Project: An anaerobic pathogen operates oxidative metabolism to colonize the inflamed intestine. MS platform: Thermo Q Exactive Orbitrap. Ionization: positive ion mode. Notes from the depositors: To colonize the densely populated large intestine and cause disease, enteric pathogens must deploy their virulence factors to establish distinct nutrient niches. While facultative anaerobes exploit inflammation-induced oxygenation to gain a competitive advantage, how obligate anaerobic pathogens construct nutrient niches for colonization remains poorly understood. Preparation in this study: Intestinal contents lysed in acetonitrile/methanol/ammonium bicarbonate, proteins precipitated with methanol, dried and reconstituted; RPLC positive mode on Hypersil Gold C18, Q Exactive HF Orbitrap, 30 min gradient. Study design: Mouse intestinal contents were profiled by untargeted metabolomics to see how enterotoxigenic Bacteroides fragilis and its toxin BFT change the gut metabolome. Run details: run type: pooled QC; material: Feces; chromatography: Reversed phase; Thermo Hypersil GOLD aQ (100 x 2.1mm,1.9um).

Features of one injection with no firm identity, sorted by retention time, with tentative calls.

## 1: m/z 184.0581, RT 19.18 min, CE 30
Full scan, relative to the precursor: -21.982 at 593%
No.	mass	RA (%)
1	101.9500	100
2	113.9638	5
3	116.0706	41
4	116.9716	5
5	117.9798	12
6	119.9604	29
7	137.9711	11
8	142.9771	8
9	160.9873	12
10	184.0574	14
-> Reads as inorganic or metal-containing ion.

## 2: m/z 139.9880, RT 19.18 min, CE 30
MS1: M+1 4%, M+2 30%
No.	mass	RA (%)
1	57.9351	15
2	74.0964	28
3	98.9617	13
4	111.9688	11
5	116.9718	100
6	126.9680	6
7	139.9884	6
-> Reads as inorganic or metal-containing ion.

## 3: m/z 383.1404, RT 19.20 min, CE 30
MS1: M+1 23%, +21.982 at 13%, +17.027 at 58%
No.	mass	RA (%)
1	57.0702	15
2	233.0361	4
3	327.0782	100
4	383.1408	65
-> [M+H]+ of C22H23O4P; a weak lead is (2-tert-butylphenyl) diphenyl phosphate, CC(C)(C)c1ccccc1OP(=O)(Oc1ccccc1)Oc1ccccc1 or something close to it.
Ranked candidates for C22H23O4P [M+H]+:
  0.31 (2-tert-butylphenyl) diphenyl phosphate, CC(C)(C)c1ccccc1OP(=O)(Oc1ccccc1)Oc1ccccc1
  0.22 (4-tert-butylphenyl) diphenyl phosphate, CC(C)(C)c1ccc(OP(=O)(Oc2ccccc2)Oc2ccccc2)cc1
  0.47 not listed
Peak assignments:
  383.1408 precursor
  327.0782 C18H16O4P+ (loss of C4H8)
  233.0361 C12H10O3P+
  57.0702 C4H9+

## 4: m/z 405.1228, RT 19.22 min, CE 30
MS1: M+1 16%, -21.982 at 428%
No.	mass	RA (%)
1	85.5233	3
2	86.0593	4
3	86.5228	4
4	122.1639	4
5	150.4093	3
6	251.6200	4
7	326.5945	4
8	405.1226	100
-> The ion is C22H23NaO4P+. This ion alone may not settle the call.

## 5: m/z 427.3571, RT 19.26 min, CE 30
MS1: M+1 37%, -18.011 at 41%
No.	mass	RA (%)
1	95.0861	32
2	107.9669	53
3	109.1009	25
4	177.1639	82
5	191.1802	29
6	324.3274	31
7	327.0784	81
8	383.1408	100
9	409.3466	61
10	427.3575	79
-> Tentative composition C29H47O2+.

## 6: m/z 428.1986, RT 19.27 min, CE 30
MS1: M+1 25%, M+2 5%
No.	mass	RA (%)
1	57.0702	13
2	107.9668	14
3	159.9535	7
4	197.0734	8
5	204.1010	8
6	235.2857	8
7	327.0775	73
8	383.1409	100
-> Neutral losses: C2H7N to 383.1409. Low-mass fragments fit 57.0702 C4H9+.

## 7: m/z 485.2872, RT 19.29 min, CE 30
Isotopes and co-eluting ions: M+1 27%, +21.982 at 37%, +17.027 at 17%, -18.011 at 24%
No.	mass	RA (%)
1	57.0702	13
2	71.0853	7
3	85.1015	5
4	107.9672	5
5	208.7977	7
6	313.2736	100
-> Tentatively the lipid LPG 16:0 (C22H45O9P, [M+H]+).
Peak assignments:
  313.2736 C19H37O3+
  85.1015 C6H13+
  71.0853 C5H11+
  57.0702 C4H9+

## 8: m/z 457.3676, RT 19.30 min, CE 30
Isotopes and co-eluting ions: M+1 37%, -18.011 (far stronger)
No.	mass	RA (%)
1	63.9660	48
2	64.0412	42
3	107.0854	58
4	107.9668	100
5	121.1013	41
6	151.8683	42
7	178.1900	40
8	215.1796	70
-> Tentative composition C30H49O3+. Some main peaks are unassigned, so the spectrum may be mixed.

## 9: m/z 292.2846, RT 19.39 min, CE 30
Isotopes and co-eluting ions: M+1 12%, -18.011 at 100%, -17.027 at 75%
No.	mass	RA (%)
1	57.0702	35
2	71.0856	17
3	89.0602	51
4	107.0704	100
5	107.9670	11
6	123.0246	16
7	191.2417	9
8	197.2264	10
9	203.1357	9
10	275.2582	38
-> [M+NH4]+ of C16H34O3; probably 2-(2-dodecoxyethoxy)ethanol, CCCCCCCCCCCCOCCOCCO or a near isomer.
Ranked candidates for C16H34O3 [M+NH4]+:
  0.72 2-(2-dodecoxyethoxy)ethanol, CCCCCCCCCCCCOCCOCCO
  0.03 2-[2-(10-methylundecoxy)ethoxy]ethanol, CC(C)CCCCCCCCCOCCOCCO
  0.25 not listed
Peak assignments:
  275.2582 C16H35O3+ (loss of NH3)
  197.2264 C14H29+ (loss of C2H9NO3)
  107.0704 C4H11O3+
  71.0856 C5H11+
  57.0702 C4H9+

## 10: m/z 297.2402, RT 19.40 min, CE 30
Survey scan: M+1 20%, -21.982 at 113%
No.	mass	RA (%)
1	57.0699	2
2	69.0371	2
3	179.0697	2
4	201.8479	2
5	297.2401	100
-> The ion is C16H34NaO3+. This ion alone may not settle the call.

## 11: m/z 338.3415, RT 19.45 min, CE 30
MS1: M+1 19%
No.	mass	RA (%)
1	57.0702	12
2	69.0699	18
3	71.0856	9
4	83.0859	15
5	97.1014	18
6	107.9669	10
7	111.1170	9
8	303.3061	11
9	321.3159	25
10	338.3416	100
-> Tentatively the lipid FA 22:1 amide (C22H43NO, [M+H]+).
Peak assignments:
  338.3416 precursor
  321.3159 C22H41O+ (loss of NH3)
  111.1170 C8H15+
  97.1014 C7H13+
  83.0859 C6H11+
  71.0856 C5H11+
  69.0699 C5H9+
  57.0702 C4H9+

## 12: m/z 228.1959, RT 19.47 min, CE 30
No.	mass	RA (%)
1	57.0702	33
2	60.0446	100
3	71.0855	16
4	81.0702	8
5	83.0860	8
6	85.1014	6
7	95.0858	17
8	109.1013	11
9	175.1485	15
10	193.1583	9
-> Ion C13H26NO2+, likely [M+H]+ of C13H25NO2; structure open. The spectrum may be mixed.
Peak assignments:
  193.1583 C13H21O+ (loss of H2O + NH3)
  175.1485 C13H19+ (loss of 2 H2O + NH3)
  109.1013 C8H13+
  95.0858 C7H11+
  85.1014 C6H13+
  83.0860 C6H11+
  81.0702 C6H9+
  71.0855 C5H11+
  60.0446 C2H6NO+
  57.0702 C4H9+

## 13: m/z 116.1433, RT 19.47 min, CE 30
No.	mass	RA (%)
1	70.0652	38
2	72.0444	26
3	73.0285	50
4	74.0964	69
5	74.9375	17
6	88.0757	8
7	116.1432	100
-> Tentative composition C7H18N+. The spectrum may be mixed.

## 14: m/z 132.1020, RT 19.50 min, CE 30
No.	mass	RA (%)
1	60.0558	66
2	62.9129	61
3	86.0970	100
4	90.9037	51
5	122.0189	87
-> Ion C6H14NO2+, likely [M+H]+ of C6H13NO2; structure open. Some main peaks are unassigned, so the spectrum may be mixed. The spectrum may be mixed.

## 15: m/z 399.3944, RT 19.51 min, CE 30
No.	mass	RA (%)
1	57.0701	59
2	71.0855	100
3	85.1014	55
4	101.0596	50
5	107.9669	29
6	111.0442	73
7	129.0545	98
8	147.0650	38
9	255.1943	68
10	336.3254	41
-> Low-mass fragments fit 147.0650 C6H11O4+, 129.0545 C6H9O3+, 111.0442 C6H7O2+, 101.0596 C5H9O2+, 85.1014 C6H13+, 71.0855 C5H11+, 57.0701 C4H9+. The spectrum may be mixed.
